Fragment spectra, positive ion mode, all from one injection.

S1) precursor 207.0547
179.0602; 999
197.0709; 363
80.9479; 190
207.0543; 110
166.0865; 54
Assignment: [M+H-H2O]+ of C13H8N2O2, probably phenazine-1-carboxylic acid, O=C(O)c1cccc2nc3ccccc3nc12. Estimated probability 0.88. Retention 3.3 min.
Chance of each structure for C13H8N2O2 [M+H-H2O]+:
- phenazine-1-carboxylic acid, O=C(O)c1cccc2nc3ccccc3nc12 (88%)
- not listed (12%)
Peaks:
- 179.0602 C12H7N2+
- 207.0543 precursor

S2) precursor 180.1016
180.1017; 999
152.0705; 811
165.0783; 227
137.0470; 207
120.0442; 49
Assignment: Tentatively ethyl 4-(methylamino)benzoate, CCOC(=O)c1ccc(NC)cc1 (C10H13NO2, [M+H]+). Estimated probability 0.54. Retention 3.6 min.
Chance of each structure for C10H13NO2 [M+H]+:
- ethyl 4-(methylamino)benzoate, CCOC(=O)c1ccc(NC)cc1 (54%)
- not listed (46%)
Peaks:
- 120.0442 C7H6NO+
- 137.0470 C7H7NO2+•
- 152.0705 C8H10NO2+
- 165.0783 C9H11NO2+•
- 180.1017 precursor

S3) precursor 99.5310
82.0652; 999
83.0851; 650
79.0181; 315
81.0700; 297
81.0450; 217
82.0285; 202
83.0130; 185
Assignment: No confident match or formula. Retention 3.5 min.

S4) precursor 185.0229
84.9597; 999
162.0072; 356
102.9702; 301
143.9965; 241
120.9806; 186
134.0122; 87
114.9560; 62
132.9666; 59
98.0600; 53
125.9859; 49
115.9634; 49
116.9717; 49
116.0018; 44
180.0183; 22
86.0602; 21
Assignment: Probably not a sample metabolite as such: calcium adduct ion, CaC5H9N2O3+. Estimated probability 0.93. Retention 3.5 min.

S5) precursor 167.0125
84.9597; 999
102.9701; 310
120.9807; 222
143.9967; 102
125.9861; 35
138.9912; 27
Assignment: Reads as inorganic or metal-containing ion. Estimated probability 0.80. Retention 3.6 min.

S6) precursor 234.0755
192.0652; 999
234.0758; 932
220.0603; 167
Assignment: Likely formula C12H11NO4 ([M+H]+, ion C12H12NO4+). Estimated probability 0.86. Retention 3.6 min.
Peaks:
- 192.0652 C10H10NO3+
- 220.0603 C11H10NO4+
- 234.0758 precursor

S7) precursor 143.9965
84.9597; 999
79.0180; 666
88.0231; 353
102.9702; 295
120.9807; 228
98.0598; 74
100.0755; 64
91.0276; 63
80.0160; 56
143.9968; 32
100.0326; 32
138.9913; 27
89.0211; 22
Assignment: Probably not a sample metabolite as such: calcium adduct ion, CaC3H6NO3+. Estimated probability 0.58. Retention 3.4 min.

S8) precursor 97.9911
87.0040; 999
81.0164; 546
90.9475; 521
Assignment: Probably not a sample metabolite as such: magnesium adduct ion, MgC2H4NS+. This scan alone may not settle the call. Estimated probability 0.89. Retention 3.6 min.

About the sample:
Source: Homo sapiens
Mass spectrometer: Q Exactive
Study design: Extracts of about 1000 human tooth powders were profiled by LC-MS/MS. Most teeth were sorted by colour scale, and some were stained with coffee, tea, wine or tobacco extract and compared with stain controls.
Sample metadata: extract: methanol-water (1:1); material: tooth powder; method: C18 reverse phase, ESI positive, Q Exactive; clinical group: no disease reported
Data set: phase2 1000 teeth
Keywords: Teeth, Stains
Repository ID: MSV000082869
